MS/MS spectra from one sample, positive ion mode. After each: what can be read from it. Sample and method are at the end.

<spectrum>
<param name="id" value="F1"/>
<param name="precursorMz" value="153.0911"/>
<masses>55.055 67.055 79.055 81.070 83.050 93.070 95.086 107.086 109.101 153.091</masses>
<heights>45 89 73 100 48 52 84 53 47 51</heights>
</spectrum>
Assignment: Losses from the precursor: CO2 to 109.101, CH2O2 to 107.086, C2H4O2 to 93.070. Fragments with one fitting formula: 109.101 C8H13+, 107.086 C8H11+, 95.086 C7H11+, 93.070 C7H9+. tR 8 s.

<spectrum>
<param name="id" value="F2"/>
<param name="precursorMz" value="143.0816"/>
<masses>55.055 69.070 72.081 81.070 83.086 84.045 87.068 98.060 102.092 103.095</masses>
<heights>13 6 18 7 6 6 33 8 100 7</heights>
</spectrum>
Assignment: Fragment formulas: 98.060 C5H8NO+, 84.045 C4H6NO+, 72.081 C4H10N+, 55.055 C4H7+. Ion formula C6H11N2O2+; adduct and structure open. Some main peaks are unassigned, so the spectrum may be mixed. tR 9 s.

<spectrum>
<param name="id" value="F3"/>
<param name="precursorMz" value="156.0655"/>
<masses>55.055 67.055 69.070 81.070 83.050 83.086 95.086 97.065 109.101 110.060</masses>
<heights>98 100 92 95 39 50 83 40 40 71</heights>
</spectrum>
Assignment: Losses from the precursor: CH2O2 to 110.060. Ion formula probably C7H10NO3+. tR 10 s.

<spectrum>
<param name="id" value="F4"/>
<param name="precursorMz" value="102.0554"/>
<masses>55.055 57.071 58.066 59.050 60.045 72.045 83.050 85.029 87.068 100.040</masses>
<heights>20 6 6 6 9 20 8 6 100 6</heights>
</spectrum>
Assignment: Losses from the precursor: CH2O to 72.045. Fragments with one fitting formula: 100.040 C4H6NO2+, 85.029 C4H5O2+. tR 11 s.

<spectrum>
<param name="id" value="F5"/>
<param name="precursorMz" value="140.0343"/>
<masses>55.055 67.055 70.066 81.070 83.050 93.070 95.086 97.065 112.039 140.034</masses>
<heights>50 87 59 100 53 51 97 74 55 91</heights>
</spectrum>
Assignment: Losses from the precursor: CO to 112.039. Fragments with one fitting formula: 112.039 C5H6NO2+. tR 11 s.

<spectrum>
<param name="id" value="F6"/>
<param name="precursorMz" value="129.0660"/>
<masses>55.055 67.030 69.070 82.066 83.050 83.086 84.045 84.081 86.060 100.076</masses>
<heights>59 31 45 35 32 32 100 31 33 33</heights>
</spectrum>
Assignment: Losses from the precursor: HNCO to 86.060, CH3NO to 84.045. Likely formula C5H8N2O2 ([M+H]+, ion C5H9N2O2+). tR 12 s.
Possible structures (probability): 5,6-dihydro thymine, CC1CNC(=O)NC1=O as [M+H]+: 0.11; Glutamine, NC(=O)CCC(N)C(=O)O as [M+H-H2O]+: 0.05; pyroglutamine, NC1CCC(=O)NC1=O as [M+H]+: 0.03; other: 0.81

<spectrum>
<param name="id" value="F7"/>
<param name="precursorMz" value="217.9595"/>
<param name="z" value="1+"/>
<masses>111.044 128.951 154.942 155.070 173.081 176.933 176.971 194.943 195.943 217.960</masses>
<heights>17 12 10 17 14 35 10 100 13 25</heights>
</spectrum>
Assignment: Reads as inorganic or metal-containing ion. This scan alone may not settle the call. tR 25 s.

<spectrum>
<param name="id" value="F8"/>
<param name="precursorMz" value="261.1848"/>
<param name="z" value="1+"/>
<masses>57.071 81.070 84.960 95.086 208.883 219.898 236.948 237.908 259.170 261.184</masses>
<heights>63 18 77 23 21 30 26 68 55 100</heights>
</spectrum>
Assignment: Ion formula probably C17H25O2+. tR 33 s.

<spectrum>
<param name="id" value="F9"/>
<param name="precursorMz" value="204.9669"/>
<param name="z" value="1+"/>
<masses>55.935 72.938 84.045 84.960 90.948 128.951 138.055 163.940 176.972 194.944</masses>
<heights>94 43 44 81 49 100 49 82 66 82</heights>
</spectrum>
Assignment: Probably not a sample metabolite as such: iron adduct ion, FeC4H7NO5+. tR 38 s.

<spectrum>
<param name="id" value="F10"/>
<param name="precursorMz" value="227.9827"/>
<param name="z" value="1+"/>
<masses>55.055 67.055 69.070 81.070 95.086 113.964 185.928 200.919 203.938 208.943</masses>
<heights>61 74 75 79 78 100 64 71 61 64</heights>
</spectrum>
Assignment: No annotation. tR 44 s.

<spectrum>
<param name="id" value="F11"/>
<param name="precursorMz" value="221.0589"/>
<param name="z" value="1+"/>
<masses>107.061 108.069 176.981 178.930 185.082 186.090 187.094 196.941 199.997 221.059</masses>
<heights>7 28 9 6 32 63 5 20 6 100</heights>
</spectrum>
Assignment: Losses from the precursor: HCl to 185.082. Likely formula C10H9ClN4 ([M+H]+, ion C10H10ClN4+). This scan alone may not settle the call. tR 51 s.
Possible structures for C10H9ClN4 [M+H]+ (probability): 4-N-(6-chloropyridazin-3-yl)benzene-1,4-diamine, Nc1ccc(Nc2ccc(Cl)nn2)cc1: 0.26; 4-N-(5-chloropyrimidin-2-yl)benzene-1,4-diamine, Nc1ccc(Nc2ncc(Cl)cn2)cc1: 0.04; Nc1ccc(Nc2nccc(Cl)n2)cc1 (in silico): 0.03; other: 0.67

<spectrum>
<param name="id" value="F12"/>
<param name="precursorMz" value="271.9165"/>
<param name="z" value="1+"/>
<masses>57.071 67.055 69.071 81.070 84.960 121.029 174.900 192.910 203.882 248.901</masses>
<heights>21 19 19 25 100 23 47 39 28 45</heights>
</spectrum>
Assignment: Reads as inorganic or metal-containing ion. tR 66 s.

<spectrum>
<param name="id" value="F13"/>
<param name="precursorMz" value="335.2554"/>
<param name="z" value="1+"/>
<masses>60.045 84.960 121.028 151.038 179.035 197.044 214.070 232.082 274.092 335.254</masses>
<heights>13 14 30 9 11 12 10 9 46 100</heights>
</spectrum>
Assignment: Ion formula C19H36NaO3+; adduct and structure open. This ion alone may not settle the call. tR 69 s.

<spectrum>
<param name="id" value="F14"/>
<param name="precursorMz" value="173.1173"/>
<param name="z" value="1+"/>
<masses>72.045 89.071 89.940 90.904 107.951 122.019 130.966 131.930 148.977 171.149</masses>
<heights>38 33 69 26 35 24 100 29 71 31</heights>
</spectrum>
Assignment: Ion formula probably C9H17O3+. This ion alone may not settle the call. Some main peaks are unassigned, so the spectrum may be mixed. tR 97 s.

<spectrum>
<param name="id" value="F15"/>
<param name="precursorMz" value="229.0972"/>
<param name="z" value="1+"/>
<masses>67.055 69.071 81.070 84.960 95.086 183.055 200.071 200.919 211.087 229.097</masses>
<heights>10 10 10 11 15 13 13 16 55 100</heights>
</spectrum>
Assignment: Losses from the precursor: H2O to 211.087, C2H6O to 183.055. Likely formula C13H12N2O2 ([M+H]+, ion C13H13N2O2+). tR 119 s.

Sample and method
Organism or sample type: Mus musculus
MS platform: Q Exactive
Study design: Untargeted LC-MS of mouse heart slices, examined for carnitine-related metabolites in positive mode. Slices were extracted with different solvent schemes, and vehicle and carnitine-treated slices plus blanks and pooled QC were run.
Run details: run type: standard; method: C8 column, positive mode, Q Exactive
Title: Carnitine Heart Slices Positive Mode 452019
